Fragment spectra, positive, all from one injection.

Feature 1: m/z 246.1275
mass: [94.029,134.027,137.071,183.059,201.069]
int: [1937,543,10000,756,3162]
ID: Tentative formulas, best first: C10H20N3O2S+ (100% of fragment height). Top candidate: [M+H]+ of C10H19N3O2S. Assuming C10H20N3O2S+: assigned ions: 201.069 C8H13N2O2S+, 183.059 C8H11N2OS+, 137.071 C7H9N2O+, 134.027 C4H8NO2S+, 94.029 C5H4NO+. Precursor loses C2H7N to 201.069. Observed at 119 s.

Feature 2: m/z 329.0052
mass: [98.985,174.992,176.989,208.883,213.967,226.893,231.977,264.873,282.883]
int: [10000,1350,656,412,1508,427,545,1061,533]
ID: Reads as inorganic or metal-containing ion. A better scan would help confirm this. (p = 0.78). Observed at 122 s.

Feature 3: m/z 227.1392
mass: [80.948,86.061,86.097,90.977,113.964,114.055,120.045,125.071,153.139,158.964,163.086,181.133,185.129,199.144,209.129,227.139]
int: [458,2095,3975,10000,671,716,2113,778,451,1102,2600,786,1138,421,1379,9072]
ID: Likely formula C11H18N2O3 ([M+H]+, ion C11H19N2O3+). Likely class: Carboxylic acids and derivatives. (p = 0.98). Observed at 120 s.
Fragment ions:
  m/z 227.139 precursor
  m/z 209.129 C11H17N2O2+ (H2O lost)
  m/z 199.144 C10H19N2O2+ (CO lost)
  m/z 185.129 C9H17N2O2+ (C2H2O lost)
  m/z 181.133 C10H17N2O+ (CH2O2 lost)
  m/z 163.086 C9H11N2O+ (C2H8O2 lost)
  m/z 153.139 C9H17N2+ (C2H2O3 lost)
  m/z 125.071 C6H9N2O+
  m/z 120.045 C7H6NO+
  m/z 114.055 C5H8NO2+
  m/z 86.097 C5H12N+
  m/z 86.061 C4H8NO+

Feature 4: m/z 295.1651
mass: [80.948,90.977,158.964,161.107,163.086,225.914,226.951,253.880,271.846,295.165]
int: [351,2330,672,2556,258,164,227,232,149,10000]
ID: Tentative composition C15H23N2O4+. This spectrum alone may not be enough to confirm it. Observed at 111 s.

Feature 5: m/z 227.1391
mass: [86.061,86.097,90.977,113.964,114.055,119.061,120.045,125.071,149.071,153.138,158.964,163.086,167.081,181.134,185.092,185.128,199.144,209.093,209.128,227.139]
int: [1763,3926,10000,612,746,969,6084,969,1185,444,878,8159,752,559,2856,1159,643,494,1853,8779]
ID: Likely formula C11H18N2O3 ([M+H]+, ion C11H19N2O3+). Likely class: Carboxylic acids and derivatives. (p = 0.98). Observed at 109 s.
Fragment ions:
  m/z 227.139 precursor
  m/z 209.128 C11H17N2O2+ (H2O lost)
  m/z 199.144 C10H19N2O2+ (CO lost)
  m/z 185.128 C9H17N2O2+ (C2H2O lost)
  m/z 185.092 C8H13N2O3+ (C3H6 lost)
  m/z 181.134 C10H17N2O+ (CH2O2 lost)
  m/z 167.081 C8H11N2O2+ (C3H8O lost)
  m/z 163.086 C9H11N2O+ (C2H8O2 lost)
  m/z 153.138 C9H17N2+ (C2H2O3 lost)
  m/z 149.071 C8H9N2O+ (C3H10O2 lost)
  m/z 125.071 C6H9N2O+
  m/z 120.045 C7H6NO+
  m/z 119.061 C7H7N2+
  m/z 114.055 C5H8NO2+
  m/z 86.097 C5H12N+
  m/z 86.061 C4H8NO+

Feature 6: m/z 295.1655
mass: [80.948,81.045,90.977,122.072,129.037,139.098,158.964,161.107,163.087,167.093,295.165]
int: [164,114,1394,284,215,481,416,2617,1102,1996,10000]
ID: Fragments with one fitting formula: 161.107 C10H13N2+, 139.098 C6H11N4+. Observed at 129 s.

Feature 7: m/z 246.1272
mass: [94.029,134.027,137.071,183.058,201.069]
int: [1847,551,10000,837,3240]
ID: Tentative formulas, best first: C10H20N3O2S+ (97% of fragment height). Top candidate: [M+H]+ of C10H19N3O2S. Assuming C10H20N3O2S+: assigned ions: 201.069 C8H13N2O2S+, 183.058 C8H11N2OS+, 137.071 C7H9N2O+, 134.027 C4H8NO2S+, 94.029 C5H4NO+. Precursor loses C2H7N to 201.069. Observed at 114 s.

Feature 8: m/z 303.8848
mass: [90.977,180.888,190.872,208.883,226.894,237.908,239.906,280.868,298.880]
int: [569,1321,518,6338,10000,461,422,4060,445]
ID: Reads as inorganic or metal-containing ion. (p = 0.80). Observed at 125 s.

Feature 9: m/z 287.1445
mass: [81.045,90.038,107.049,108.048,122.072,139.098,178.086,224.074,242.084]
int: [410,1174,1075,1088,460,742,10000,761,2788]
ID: Fragments with one fitting formula: 139.098 C6H11N4+, 107.049 C7H7O+. Observed at 115 s.

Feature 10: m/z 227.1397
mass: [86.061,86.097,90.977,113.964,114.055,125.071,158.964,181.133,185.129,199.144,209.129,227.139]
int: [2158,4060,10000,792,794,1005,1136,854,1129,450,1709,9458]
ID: Likely formula C11H18N2O3 ([M+H]+, ion C11H19N2O3+). Observed at 125 s.

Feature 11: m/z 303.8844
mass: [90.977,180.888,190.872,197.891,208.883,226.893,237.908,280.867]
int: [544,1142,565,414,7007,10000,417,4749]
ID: Reads as inorganic or metal-containing ion. (p = 0.80). Observed at 112 s.

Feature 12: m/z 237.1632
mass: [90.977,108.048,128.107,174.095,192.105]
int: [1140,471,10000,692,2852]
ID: Tentative formulas, best first: C10H25N2O2S+ (74% of fragment height). Top candidate: [M+H]+ of C10H24N2O2S. Assuming C10H25N2O2S+: peaks explained: 192.105 C8H18NO2S+, 174.095 C8H16NOS+, 128.107 C7H14NO+, 108.048 C3H10NOS+. Precursor loses C2H7N to 192.105. Observed at 125 s.

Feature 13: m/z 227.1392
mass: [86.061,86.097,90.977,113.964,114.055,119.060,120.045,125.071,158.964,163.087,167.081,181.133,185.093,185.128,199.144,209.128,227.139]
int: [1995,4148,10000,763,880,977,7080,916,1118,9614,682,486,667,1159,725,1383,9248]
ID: Likely formula C11H18N2O3 ([M+H]+, ion C11H19N2O3+). Likely class: Carboxylic acids and derivatives. (p = 0.98). Observed at 115 s.
Fragment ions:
  m/z 227.139 precursor
  m/z 209.128 C11H17N2O2+ (H2O lost)
  m/z 199.144 C10H19N2O2+ (CO lost)
  m/z 185.128 C9H17N2O2+ (C2H2O lost)
  m/z 185.093 C8H13N2O3+ (C3H6 lost)
  m/z 181.133 C10H17N2O+ (CH2O2 lost)
  m/z 167.081 C8H11N2O2+ (C3H8O lost)
  m/z 163.087 C9H11N2O+ (C2H8O2 lost)
  m/z 125.071 C6H9N2O+
  m/z 120.045 C7H6NO+
  m/z 119.060 C7H7N2+
  m/z 114.055 C5H8NO2+
  m/z 86.097 C5H12N+
  m/z 86.061 C4H8NO+

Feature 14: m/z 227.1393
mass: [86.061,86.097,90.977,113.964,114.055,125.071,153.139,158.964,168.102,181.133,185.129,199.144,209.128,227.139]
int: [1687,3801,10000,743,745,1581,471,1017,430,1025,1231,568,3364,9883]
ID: Likely formula C11H18N2O3 ([M+H]+, ion C11H19N2O3+). (p = 0.95). Observed at 130 s.
Structure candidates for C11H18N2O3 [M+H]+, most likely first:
  cyclo(L-Leu-L-4-Hyp), CC(C)CC1NC(=O)C2CC(O)CN2C1=O, p=0.10
  CCC(C)C1NC(=O)C2CC(O)CN2C1=O, p=0.08
  CC(C)CC1NC(=O)C2C(O)CCN2C1=O, p=0.07
  CC(C)CC1N=C(O)C2CCC(O)N2C1=O, p=0.03
  none of these, p=0.72
Fragment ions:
  m/z 227.139 precursor
  m/z 209.128 C11H17N2O2+ (H2O lost)
  m/z 199.144 C10H19N2O2+ (CO lost)
  m/z 185.129 C9H17N2O2+ (C2H2O lost)
  m/z 181.133 C10H17N2O+ (CH2O2 lost)
  m/z 168.102 C9H14NO2+ (C2H5NO lost)
  m/z 153.139 C9H17N2+ (C2H2O3 lost)
  m/z 125.071 C6H9N2O+
  m/z 114.055 C5H8NO2+
  m/z 86.097 C5H12N+
  m/z 86.061 C4H8NO+

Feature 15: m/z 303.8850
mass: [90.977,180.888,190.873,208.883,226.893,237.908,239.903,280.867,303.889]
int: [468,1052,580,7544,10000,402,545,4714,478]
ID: Reads as inorganic or metal-containing ion. (p = 0.80). Observed at 119 s.

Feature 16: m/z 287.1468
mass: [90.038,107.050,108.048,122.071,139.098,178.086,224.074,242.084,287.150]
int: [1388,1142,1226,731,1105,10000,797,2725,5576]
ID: Fragments with one fitting formula: 139.098 C6H11N4+, 107.050 C7H7O+. Observed at 110 s.

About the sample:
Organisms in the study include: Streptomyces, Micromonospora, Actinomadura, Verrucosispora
Acquired on: Q Exactive
Study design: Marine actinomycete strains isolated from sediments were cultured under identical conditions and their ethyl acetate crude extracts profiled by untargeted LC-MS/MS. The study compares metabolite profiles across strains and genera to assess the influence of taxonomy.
Extract: ethyl acetate
Strain: PTE-028
Method: Q Exactive, C18, positive mode
Medium: medium A1
Time: 7 days
Material: bacterial culture crude extract
Data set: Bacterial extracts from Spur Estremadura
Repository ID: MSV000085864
